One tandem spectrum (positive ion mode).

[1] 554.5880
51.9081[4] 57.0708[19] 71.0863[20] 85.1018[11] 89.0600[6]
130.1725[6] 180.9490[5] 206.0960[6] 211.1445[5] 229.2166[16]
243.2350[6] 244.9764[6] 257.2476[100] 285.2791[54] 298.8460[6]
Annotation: Best ion formula, uncertain: C36H76NO2+. Elutes at 40.4 min.

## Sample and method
Organism or sample type: Halapricum desulfurican
Acquired on: Q Exactive
Material: archaeal cells, intact polar lipids
Strain: HSR12-1
Title: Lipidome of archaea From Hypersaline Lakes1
